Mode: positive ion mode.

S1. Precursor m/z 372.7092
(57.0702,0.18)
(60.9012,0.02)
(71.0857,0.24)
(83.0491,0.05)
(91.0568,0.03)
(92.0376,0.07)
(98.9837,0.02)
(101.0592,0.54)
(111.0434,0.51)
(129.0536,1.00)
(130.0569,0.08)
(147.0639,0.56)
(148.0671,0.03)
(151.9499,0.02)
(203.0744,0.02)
Small ions: 111.0434 C6H7O2+, 101.0592 C5H9O2+, 83.0491 C5H7O+, 71.0857 C5H11+, 57.0702 C4H9+. No formula scored well. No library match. Retention time: 703 s.

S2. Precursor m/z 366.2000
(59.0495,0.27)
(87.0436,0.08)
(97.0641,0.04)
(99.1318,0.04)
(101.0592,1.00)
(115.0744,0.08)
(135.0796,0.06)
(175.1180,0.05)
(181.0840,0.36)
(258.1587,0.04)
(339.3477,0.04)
Small ions: 135.0796 C9H11O+, 101.0592 C5H9O2+, 87.0436 C4H7O2+, 59.0495 C3H7O+. No formula scored well. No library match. Retention time: 703 s.

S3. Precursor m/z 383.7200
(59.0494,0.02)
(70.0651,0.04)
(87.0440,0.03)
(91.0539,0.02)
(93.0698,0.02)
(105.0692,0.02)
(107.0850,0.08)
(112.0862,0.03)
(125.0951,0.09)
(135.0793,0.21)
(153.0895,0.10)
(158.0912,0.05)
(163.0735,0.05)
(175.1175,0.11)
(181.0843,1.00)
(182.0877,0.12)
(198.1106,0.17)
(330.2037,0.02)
Small ions: 158.0912 C6H12N3O2+, 107.0850 C8H11+. No formula scored well. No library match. Retention time: 711 s.

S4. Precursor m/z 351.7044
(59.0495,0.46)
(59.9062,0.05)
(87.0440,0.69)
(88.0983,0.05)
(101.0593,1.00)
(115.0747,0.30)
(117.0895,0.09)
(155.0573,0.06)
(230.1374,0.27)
Small ions: 115.0747 C6H11O2+, 101.0593 C5H9O2+, 87.0440 C4H7O2+, 59.0495 C3H7O+. No formula scored well. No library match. Retention time: 713 s.

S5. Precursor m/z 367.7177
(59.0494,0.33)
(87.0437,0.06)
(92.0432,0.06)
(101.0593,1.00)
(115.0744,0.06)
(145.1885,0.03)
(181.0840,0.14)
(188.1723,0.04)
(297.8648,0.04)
Small ions: 101.0593 C5H9O2+, 87.0437 C4H7O2+, 59.0494 C3H7O+. No formula scored well. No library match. Retention time: 713 s.

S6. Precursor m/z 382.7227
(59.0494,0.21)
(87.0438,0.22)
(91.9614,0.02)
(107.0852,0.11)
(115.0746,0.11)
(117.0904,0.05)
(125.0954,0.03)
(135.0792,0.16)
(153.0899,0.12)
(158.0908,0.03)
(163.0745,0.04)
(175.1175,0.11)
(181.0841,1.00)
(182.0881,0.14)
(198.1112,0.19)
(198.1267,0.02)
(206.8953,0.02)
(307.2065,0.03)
Small ions: 115.0746 C6H11O2+, 107.0852 C8H11+, 87.0438 C4H7O2+, 59.0494 C3H7O+. No formula scored well. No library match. Retention time: 714 s.

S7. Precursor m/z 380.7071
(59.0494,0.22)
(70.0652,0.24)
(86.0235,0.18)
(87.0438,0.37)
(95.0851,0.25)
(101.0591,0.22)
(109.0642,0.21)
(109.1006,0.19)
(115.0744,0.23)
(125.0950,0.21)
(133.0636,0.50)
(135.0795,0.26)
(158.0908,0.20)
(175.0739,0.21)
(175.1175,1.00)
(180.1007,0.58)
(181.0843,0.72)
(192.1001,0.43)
Small ions: 158.0908 C6H12N3O2+, 135.0795 C9H11O+, 109.1006 C8H13+, 109.0642 C7H9O+, 101.0591 C5H9O2+, 95.0851 C7H11+, 87.0438 C4H7O2+, 86.0235 C3H4NO2+, 70.0652 C4H8N+, 59.0494 C3H7O+. Possible markers: 70.0652 (proline immonium). No formula scored well. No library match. Retention time: 718 s.

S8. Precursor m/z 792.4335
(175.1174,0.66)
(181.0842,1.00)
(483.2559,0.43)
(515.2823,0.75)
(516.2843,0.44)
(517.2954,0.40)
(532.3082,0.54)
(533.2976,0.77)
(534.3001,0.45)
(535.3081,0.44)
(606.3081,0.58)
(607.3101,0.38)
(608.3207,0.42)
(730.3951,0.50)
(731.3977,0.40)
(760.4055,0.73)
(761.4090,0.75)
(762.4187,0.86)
No formula scored well. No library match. Retention time: 719 s.

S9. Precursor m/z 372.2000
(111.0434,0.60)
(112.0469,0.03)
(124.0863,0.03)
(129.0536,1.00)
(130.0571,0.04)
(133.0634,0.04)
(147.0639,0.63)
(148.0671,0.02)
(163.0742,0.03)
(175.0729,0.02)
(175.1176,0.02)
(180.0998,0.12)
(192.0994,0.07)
Small ions: 111.0434 C6H7O2+. Tentative formulas, best first: C18H30NO7+, score 0.16. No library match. Retention time: 719 s.

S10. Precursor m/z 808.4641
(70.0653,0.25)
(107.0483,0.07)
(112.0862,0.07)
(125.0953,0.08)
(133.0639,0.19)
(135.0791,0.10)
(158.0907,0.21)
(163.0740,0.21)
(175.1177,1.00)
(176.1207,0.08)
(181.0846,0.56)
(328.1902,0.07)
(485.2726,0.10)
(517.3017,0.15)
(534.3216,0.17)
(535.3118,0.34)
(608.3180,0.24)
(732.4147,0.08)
Small ions: 158.0907 C6H12N3O2+, 125.0953 C8H13O+, 112.0862 C5H10N3+, 70.0653 C4H8N+. Possible markers: 70.0653 (proline immonium). No formula scored well. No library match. Retention time: 721 s.

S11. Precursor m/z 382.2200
(59.0495,0.15) (C3H7O+)
(70.0654,0.06)
(87.0440,0.21) (C4H7O2+)
(95.0852,0.08) (C7H11+)
(107.0847,0.09) (C8H11+)
(115.0745,0.08) (C6H11O2+)
(125.0953,0.08) (C8H13O+)
(133.0636,0.07) (C9H9O+)
(135.0795,0.17) (C9H11O+)
(153.0894,0.08) (C9H13O2+)
(158.0907,0.04)
(163.0739,0.08) (C10H11O2+)
(175.1177,0.25)
(180.1007,0.07) (C10H14NO2+)
(181.0844,1.00) (C10H13O3+)
(182.0874,0.08)
(192.0998,0.07) (C11H14NO2+)
(198.1105,0.09) (C10H16NO3+)
Tentative composition C20H32NO6+. This spectrum alone may not be enough to confirm it. (p = 0.63). Retention time: 721 s.

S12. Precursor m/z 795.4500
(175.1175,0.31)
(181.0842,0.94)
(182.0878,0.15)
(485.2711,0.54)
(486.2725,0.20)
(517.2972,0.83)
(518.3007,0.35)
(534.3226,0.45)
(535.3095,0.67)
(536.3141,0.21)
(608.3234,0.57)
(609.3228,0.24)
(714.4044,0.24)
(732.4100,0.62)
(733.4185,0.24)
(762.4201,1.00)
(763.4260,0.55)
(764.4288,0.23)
Mass differences fit CH4O to 763.4260. No formula scored well. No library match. Retention time: 730 s.

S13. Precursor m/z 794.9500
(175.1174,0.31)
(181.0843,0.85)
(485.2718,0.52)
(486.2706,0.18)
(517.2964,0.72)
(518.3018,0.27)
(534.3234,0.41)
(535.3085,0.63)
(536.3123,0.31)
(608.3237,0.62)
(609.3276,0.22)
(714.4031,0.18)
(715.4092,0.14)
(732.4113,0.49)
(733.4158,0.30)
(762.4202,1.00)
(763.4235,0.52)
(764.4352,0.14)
No formula scored well. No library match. Retention time: 730 s.

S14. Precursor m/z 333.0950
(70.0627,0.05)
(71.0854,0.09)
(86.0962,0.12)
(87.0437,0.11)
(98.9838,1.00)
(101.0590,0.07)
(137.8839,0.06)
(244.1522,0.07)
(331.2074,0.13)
Small ions: 101.0590 C5H9O2+, 87.0437 C4H7O2+, 86.0962 C5H12N+, 71.0854 C5H11+. No formula scored well. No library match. Retention time: 733 s.

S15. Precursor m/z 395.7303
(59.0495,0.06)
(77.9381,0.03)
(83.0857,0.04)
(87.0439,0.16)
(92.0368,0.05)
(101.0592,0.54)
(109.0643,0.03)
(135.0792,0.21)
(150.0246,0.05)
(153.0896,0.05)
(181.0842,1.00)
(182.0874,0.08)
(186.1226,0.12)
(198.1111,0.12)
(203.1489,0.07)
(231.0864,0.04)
Small ions: 101.0592 C5H9O2+, 87.0439 C4H7O2+, 59.0495 C3H7O+. No formula scored well. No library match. Retention time: 734 s.

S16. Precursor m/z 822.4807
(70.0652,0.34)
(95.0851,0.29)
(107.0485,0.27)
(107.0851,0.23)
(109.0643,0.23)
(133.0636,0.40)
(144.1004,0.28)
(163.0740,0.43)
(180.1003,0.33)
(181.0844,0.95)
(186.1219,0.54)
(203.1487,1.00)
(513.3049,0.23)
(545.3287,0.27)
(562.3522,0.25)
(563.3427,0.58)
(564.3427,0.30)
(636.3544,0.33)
Small ions: 109.0643 C7H9O+, 107.0851 C8H11+, 107.0485 C7H7O+, 95.0851 C7H11+, 70.0652 C4H8N+. Possible markers: 70.0652 (proline immonium). No formula scored well. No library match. Retention time: 735 s.

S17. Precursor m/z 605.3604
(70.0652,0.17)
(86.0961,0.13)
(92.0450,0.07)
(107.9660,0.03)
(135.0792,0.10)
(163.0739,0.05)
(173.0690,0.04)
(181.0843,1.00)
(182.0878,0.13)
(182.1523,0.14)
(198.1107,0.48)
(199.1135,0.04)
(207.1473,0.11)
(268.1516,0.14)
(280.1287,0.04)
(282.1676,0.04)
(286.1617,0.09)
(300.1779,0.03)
Small ions: 86.0961 C5H12N+, 70.0652 C4H8N+. Possible markers: 70.0652 (proline immonium). No formula scored well. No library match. Retention time: 767 s.

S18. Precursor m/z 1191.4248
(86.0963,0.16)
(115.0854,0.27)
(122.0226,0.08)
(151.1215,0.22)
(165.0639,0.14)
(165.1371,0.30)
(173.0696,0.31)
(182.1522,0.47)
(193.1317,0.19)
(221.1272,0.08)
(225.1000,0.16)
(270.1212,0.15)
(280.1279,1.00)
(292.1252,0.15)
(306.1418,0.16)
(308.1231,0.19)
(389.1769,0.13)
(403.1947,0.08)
Small ions: 165.1371 C10H17N2+, 151.1215 C9H15N2+, 115.0854 C5H11N2O+, 86.0963 C5H12N+. Possible markers: 86.0963 (leucine or isoleucine immonium). No formula scored well. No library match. Retention time: 767 s.

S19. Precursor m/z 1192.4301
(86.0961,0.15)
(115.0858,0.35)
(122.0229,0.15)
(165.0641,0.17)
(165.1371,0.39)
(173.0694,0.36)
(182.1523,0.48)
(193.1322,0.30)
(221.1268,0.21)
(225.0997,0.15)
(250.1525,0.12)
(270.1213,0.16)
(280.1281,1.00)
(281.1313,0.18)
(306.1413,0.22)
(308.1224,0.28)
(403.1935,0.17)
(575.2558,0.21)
Small ions: 165.1371 C10H17N2+, 115.0858 C5H11N2O+, 86.0961 C5H12N+. Possible markers: 86.0961 (leucine or isoleucine immonium). No formula scored well. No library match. Retention time: 769 s.

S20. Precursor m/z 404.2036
(69.0336,0.28) (C4H5O+)
(69.0701,0.05) (C5H9+)
(77.9568,0.05)
(83.0489,0.07) (C5H7O+)
(91.0539,1.00) (C7H7+)
(92.0451,0.14)
(92.0572,0.08)
(104.0773,0.06)
(105.0325,0.05) (C7H5O+)
(111.0435,0.06) (C6H7O2+)
(129.0531,0.11) (C6H9O3+)
(147.0639,0.10) (C6H11O4+)
(149.0222,0.08) (C8H5O3+)
Ion C22H30NO6+, likely [M+NH4]+ of C22H26O6; structure open. A better scan would help confirm this. (p = 0.90). Retention time: 788 s.
Ranked candidates for C22H26O6 [M+NH4]+: Cc1ccc(C2OC3COC(c4ccc(C)cc4)OC3C(C(O)CO)O2)cc1: 0.39 | Cc1ccc(C2OCC(C(O)C(O)C3COC(c4ccc(C)cc4)O3)O2)cc1: 0.06 | Cc1ccc(C2OCC(C3OC(c4ccc(C)cc4)OC3C(O)CO)O2)cc1: 0.04 | Cc1cccc(C2OC3COC(c4cccc(C)c4)OC3C(C(O)CO)O2)c1: 0.03 | none of these: 0.48

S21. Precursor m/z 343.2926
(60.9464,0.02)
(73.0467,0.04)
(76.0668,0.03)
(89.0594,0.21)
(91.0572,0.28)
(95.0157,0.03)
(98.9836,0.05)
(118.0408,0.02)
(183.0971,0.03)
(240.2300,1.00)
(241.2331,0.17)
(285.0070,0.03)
Small ions: 89.0594 C4H9O2+. Possible markers: 89.0594 (polyethylene glycol unit). Tentative formulas, best first: C19H39N2O3+, score 0.37. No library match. Retention time: 791 s.

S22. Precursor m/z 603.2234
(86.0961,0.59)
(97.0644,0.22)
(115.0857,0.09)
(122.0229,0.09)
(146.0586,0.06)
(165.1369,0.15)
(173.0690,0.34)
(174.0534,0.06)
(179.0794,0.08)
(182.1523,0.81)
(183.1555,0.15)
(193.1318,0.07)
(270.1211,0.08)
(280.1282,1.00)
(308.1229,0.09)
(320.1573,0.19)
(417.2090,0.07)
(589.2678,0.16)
Small ions: 165.1369 C10H17N2+, 115.0857 C5H11N2O+, 97.0644 C6H9O+, 86.0961 C5H12N+. Possible markers: 86.0961 (leucine or isoleucine immonium). No formula scored well. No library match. Retention time: 801 s.

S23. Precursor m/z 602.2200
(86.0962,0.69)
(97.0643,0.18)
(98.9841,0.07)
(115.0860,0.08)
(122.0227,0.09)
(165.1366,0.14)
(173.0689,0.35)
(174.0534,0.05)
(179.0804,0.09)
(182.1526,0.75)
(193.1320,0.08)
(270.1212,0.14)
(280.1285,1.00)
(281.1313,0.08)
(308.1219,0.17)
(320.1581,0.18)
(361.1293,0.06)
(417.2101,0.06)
Small ions: 115.0860 C5H11N2O+, 97.0643 C6H9O+, 86.0962 C5H12N+. Possible markers: 86.0962 (leucine or isoleucine immonium). No formula scored well. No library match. Retention time: 802 s.

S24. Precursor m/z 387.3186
(57.0703,0.12) (C4H9+)
(70.0652,0.33) (C4H8N+)
(71.0856,0.17) (C5H11+)
(89.0594,0.14)
(92.0376,0.10)
(101.0594,0.25) (C5H9O2+)
(111.0435,0.26) (C6H7O2+)
(115.0858,1.00) (C5H11N2O+)
(116.0699,0.12) (C5H10NO2+)
(118.1459,0.03)
(129.0536,0.46) (C6H9O3+)
(133.0853,0.03)
(147.0641,0.29) (C6H11O4+)
(186.7939,0.03)
(227.7806,0.03)
(257.7515,0.03)
Tentative composition C21H43N2O4+. Another ion of the same compound would help confirm this. (p = 0.57). Retention time: 806 s.

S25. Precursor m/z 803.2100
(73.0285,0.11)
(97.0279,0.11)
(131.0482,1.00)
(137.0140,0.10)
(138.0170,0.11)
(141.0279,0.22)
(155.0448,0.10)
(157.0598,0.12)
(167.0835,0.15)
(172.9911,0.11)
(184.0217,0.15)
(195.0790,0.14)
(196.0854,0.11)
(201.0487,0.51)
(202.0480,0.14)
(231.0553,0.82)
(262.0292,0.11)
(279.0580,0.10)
Small ions: 157.0598 C6H9N2O3+, 141.0279 C5H5N2O3+, 97.0279 C5H5O2+, 73.0285 C3H5O2+. No formula scored well. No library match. Retention time: 810 s.

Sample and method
Organism or sample type: Theonella swinhoei
MS platform: Q Exactive
Material: whole sponge
Strain: yellow chemotype
Dataset: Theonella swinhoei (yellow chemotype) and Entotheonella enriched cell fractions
